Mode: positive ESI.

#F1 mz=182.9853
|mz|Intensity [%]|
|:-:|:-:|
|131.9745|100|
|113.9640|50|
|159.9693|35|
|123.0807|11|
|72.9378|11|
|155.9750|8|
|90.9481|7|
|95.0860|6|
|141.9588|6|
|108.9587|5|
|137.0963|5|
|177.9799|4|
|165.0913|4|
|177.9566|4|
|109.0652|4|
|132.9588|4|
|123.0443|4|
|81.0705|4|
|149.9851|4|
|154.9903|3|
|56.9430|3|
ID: Reads as inorganic or metal-containing ion. A better scan would help confirm this. RT 2.6 min.

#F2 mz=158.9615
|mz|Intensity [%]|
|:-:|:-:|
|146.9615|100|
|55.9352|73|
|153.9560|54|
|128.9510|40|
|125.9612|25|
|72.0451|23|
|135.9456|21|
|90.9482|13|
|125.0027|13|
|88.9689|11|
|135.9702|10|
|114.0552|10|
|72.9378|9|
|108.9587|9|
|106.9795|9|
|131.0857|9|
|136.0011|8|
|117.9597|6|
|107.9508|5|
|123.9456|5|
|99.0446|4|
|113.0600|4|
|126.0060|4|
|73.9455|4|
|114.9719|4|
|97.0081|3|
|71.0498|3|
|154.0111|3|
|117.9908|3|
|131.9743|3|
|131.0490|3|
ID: Probably not a sample metabolite as such: iron adduct ion, FeC3H5NO3+. RT 2.6 min.

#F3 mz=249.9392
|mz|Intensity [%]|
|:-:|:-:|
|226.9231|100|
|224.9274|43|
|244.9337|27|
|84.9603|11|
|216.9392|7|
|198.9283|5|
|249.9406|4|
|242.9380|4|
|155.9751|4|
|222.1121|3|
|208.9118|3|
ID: Reads as inorganic or metal-containing ion. RT 2.2 min.

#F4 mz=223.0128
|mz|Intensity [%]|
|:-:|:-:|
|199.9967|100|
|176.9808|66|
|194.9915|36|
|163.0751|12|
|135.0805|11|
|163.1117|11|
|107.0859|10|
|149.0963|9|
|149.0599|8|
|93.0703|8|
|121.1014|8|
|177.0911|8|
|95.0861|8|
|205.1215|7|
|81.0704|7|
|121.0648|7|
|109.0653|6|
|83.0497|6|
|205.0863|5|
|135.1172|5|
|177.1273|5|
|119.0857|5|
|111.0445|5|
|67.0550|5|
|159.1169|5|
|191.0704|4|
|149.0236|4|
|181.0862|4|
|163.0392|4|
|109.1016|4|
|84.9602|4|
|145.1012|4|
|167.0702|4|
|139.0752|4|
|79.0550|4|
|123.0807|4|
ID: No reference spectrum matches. No confident formula. RT 2.3 min.

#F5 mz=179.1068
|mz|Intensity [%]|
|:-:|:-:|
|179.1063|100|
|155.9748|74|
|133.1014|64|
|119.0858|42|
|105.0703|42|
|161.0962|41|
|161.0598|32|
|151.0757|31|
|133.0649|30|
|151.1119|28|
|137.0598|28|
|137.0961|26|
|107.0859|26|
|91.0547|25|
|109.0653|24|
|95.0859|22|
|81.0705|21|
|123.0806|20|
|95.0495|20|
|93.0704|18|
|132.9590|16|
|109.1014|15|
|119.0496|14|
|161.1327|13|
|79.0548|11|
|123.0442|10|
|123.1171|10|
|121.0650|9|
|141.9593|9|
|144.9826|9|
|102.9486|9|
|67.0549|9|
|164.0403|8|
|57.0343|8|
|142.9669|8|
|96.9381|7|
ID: Ion formula C11H15O2+; adduct and structure open. RT 2.4 min.
Annotated peaks: m/z 57.0343 C3H5O+; m/z 67.0549 C5H7+; m/z 79.0548 C6H7+; m/z 81.0705 C6H9+ loss of C5H6O2; m/z 91.0547 C7H7+ loss of C4H8O2; m/z 93.0704 C7H9+ loss of C4H6O2; m/z 95.0495 C6H7O+ loss of C5H8O; m/z 95.0859 C7H11+ loss of C4H4O2; m/z 105.0703 C8H9+ loss of C3H6O2; m/z 107.0859 C8H11+ loss of C3H4O2; m/z 109.0653 C7H9O+ loss of C4H6O; m/z 109.1014 C8H13+ loss of C3H2O2; m/z 119.0496 C8H7O+ loss of C3H8O; m/z 119.0858 C9H11+ loss of C2H4O2; m/z 121.0650 C8H9O+ loss of C3H6O; m/z 123.0442 C7H7O2+ loss of C4H8; m/z 123.0806 C8H11O+ loss of C3H4O; m/z 123.1171 C9H15+ loss of C2O2; m/z 133.0649 C9H9O+ loss of C2H6O; m/z 133.1014 C10H13+ loss of CH2O2; m/z 137.0598 C8H9O2+ loss of C3H6; m/z 137.0961 C9H13O+ loss of C2H2O; m/z 151.0757 C9H11O2+ loss of C2H4; m/z 151.1119 C10H15O+ loss of CO; m/z 161.0962 C11H13O+ loss of H2O; m/z 179.1063 precursor

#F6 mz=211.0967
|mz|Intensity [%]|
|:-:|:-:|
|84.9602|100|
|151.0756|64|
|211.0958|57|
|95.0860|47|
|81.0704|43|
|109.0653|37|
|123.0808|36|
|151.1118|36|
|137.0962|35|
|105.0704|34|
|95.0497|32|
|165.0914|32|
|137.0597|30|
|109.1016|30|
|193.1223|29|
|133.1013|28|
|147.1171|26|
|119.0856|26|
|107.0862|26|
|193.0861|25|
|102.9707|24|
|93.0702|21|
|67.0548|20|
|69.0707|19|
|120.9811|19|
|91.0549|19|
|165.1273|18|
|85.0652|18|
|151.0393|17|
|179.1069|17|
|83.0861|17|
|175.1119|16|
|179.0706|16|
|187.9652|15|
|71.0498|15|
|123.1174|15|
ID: Ion C11H15O4+, likely [M+H]+ of C11H14O4; structure open. RT 2.5 min.
Annotated peaks: m/z 67.0548 C5H7+; m/z 69.0707 C5H9+; m/z 71.0498 C4H7O+; m/z 81.0704 C6H9+; m/z 83.0861 C6H11+; m/z 85.0652 C5H9O+; m/z 91.0549 C7H7+; m/z 93.0702 C7H9+; m/z 95.0497 C6H7O+; m/z 95.0860 C7H11+; m/z 105.0704 C8H9+; m/z 107.0862 C8H11+; m/z 109.0653 C7H9O+; m/z 109.1016 C8H13+; m/z 119.0856 C9H11+ loss of C2H4O4; m/z 123.0808 C8H11O+ loss of C3H4O3; m/z 123.1174 C9H15+ loss of C2O4; m/z 133.1013 C10H13+ loss of CH2O4; m/z 137.0597 C8H9O2+ loss of C3H6O2; m/z 137.0962 C9H13O+ loss of C2H2O3; m/z 151.0393 C8H7O3+ loss of C3H8O; m/z 151.0756 C9H11O2+ loss of C2H4O2; m/z 165.0914 C10H13O2+ loss of CH2O2; m/z 179.0706 C10H11O3+ loss of CH4O; m/z 193.0861 C11H13O3+ loss of H2O; m/z 211.0958 precursor

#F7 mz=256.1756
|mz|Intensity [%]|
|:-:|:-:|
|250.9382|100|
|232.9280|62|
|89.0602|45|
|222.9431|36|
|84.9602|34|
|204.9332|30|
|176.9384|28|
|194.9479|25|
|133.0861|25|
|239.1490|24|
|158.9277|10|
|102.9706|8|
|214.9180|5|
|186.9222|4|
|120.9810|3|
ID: Ion formula C10H26NO6+; adduct and structure open. Some main peaks are unassigned, so the spectrum may be mixed. RT 2.5 min.

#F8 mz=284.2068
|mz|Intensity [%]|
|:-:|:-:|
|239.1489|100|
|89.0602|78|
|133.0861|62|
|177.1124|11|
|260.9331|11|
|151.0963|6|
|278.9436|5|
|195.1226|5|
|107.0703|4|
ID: Tentatively 3,6,9,12,15-Pentaoxaheptadecan-1-ol, CCOCCOCCOCCOCCOCCO (C12H26O6, [M+NH4]+). Likely class: Organooxygen compounds. RT 2.5 min.
Ranked candidates for C12H26O6 [M+NH4]+: 3,6,9,12,15-Pentaoxaheptadecan-1-ol, CCOCCOCCOCCOCCOCCO, p=0.55; something else, p=0.45
Annotated peaks: m/z 89.0602 C4H9O2+; m/z 107.0703 C4H11O3+; m/z 133.0861 C6H13O3+; m/z 151.0963 C6H15O4+; m/z 195.1226 C8H19O5+ loss of C4H11NO; m/z 239.1489 C10H23O6+ loss of C2H7N

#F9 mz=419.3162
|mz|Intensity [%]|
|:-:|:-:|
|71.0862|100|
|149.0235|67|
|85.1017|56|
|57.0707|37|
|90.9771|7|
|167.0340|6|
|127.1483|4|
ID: Ion C26H43O4+, likely [M+H]+ of C26H42O4; structure open. Likely class: Benzene and substituted derivatives. RT 2.4 min.
Ranked candidates for C26H42O4 [M+H]+: Diisononyl phthalate, CC(C)CCCCCCOC(=O)c1ccccc1C(=O)OCCCCCCC(C)C, p=0.30; Bis(3,5,5-trimethylhexyl) phthalate, CC(CCOC(=O)c1ccccc1C(=O)OCCC(C)CC(C)(C)C)CC(C)(C)C, p=0.05; bis(2,4-dimethylheptyl) benzene-1,2-dicarboxylate, CCCC(C)CC(C)COC(=O)c1ccccc1C(=O)OCC(C)CC(C)CCC, p=0.03; something else, p=0.62
Annotated peaks: m/z 57.0707 C4H9+; m/z 71.0862 C5H11+; m/z 85.1017 C6H13+; m/z 127.1483 C9H19+; m/z 149.0235 C8H5O3+; m/z 167.0340 C8H7O4+

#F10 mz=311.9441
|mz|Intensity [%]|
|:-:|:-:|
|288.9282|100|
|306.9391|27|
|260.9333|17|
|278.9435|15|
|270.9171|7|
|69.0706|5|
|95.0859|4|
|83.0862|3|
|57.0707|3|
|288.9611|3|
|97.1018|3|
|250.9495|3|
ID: Reads as inorganic or metal-containing ion. RT 2.4 min.

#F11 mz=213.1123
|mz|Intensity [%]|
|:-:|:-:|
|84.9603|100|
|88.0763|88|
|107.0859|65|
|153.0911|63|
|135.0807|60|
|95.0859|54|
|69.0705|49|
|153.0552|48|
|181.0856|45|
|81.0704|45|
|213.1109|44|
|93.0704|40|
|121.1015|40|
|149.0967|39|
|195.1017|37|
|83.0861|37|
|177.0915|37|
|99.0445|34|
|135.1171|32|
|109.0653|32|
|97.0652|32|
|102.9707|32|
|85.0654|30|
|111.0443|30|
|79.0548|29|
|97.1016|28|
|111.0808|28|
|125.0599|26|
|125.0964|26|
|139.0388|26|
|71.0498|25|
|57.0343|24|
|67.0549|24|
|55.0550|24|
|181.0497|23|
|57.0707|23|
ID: Ion C11H17O4+, likely [M+H]+ of C11H16O4; structure open. RT 2.3 min.
Annotated peaks: m/z 55.0550 C4H7+; m/z 57.0343 C3H5O+; m/z 57.0707 C4H9+; m/z 67.0549 C5H7+; m/z 69.0705 C5H9+; m/z 71.0498 C4H7O+; m/z 79.0548 C6H7+; m/z 81.0704 C6H9+; m/z 83.0861 C6H11+; m/z 85.0654 C5H9O+; m/z 93.0704 C7H9+; m/z 95.0859 C7H11+; m/z 97.0652 C6H9O+; m/z 97.1016 C7H13+; m/z 99.0445 C5H7O2+; m/z 107.0859 C8H11+; m/z 109.0653 C7H9O+; m/z 111.0443 C6H7O2+; m/z 111.0808 C7H11O+; m/z 121.1015 C9H13+ loss of C2H4O4; m/z 125.0599 C7H9O2+ loss of C4H8O2; m/z 125.0964 C8H13O+ loss of C3H4O3; m/z 135.0807 C9H11O+ loss of C2H6O3; m/z 135.1171 C10H15+ loss of CH2O4; m/z 139.0388 C7H7O3+ loss of C4H10O; m/z 149.0967 C10H13O+ loss of CH2O2 + H2O; m/z 153.0552 C8H9O3+ loss of C3H8O; m/z 153.0911 C9H13O2+ loss of C2H4O2; m/z 177.0915 C11H13O2+ loss of 2 H2O; m/z 181.0856 C10H13O3+ loss of CH4O; m/z 195.1017 C11H15O3+ loss of H2O; m/z 213.1109 precursor

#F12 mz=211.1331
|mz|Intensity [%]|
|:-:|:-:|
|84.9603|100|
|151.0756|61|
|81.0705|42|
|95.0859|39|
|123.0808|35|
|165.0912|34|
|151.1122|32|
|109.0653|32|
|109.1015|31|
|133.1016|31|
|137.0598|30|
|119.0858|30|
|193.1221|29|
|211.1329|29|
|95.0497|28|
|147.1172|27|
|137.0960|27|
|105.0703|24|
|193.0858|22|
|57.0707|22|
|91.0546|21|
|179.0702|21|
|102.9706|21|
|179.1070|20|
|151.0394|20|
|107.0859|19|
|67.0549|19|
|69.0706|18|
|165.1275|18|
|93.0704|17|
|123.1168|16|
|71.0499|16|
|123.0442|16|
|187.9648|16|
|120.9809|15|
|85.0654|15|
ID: Ion C12H19O3+, likely [M+H]+ of C12H18O3; structure open. RT 2.4 min.
Annotated peaks: m/z 57.0707 C4H9+; m/z 67.0549 C5H7+; m/z 69.0706 C5H9+; m/z 71.0499 C4H7O+; m/z 81.0705 C6H9+; m/z 85.0654 C5H9O+; m/z 91.0546 C7H7+; m/z 93.0704 C7H9+; m/z 95.0497 C6H7O+; m/z 95.0859 C7H11+; m/z 105.0703 C8H9+; m/z 107.0859 C8H11+; m/z 109.0653 C7H9O+; m/z 109.1015 C8H13+; m/z 119.0858 C9H11+ loss of C3H8O3; m/z 123.0442 C7H7O2+ loss of C5H12O; m/z 123.0808 C8H11O+ loss of C4H8O2; m/z 123.1168 C9H15+ loss of C3H4O3; m/z 133.1016 C10H13+ loss of C2H6O3; m/z 137.0598 C8H9O2+ loss of C4H10O; m/z 137.0960 C9H13O+ loss of C3H6O2; m/z 147.1172 C11H15+ loss of CH2O2 + H2O; m/z 151.0756 C9H11O2+ loss of C3H8O; m/z 151.1122 C10H15O+ loss of C2H4O2; m/z 165.0912 C10H13O2+ loss of C2H6O; m/z 165.1275 C11H17O+ loss of CH2O2; m/z 179.1070 C11H15O2+ loss of CH4O; m/z 193.1221 C12H17O2+ loss of H2O; m/z 211.1329 precursor

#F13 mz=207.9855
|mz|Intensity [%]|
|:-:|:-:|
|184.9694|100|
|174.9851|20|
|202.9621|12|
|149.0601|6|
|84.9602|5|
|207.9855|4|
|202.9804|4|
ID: Reads as inorganic or metal-containing ion. RT 2.3 min.

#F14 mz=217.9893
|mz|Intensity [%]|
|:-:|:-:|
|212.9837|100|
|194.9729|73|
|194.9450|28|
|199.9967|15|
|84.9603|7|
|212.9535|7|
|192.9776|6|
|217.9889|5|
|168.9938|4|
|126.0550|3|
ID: Reads as inorganic or metal-containing ion. RT 2.2 min.

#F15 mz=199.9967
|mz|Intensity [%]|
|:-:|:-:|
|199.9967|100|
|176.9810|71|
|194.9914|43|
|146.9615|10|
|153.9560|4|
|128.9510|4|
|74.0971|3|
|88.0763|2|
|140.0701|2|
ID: Reads as inorganic or metal-containing ion. RT 2.6 min.

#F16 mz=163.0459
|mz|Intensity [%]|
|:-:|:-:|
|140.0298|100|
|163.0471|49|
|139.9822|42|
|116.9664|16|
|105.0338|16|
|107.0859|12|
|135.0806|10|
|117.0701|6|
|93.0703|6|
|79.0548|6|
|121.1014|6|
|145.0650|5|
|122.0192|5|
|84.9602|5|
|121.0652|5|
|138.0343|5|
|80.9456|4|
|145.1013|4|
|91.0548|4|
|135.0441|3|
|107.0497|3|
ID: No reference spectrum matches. No confident formula. Small ions: 117.0701 C9H9+. RT 2.5 min.

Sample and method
Method: laboratory 7
Run type: blank
Title: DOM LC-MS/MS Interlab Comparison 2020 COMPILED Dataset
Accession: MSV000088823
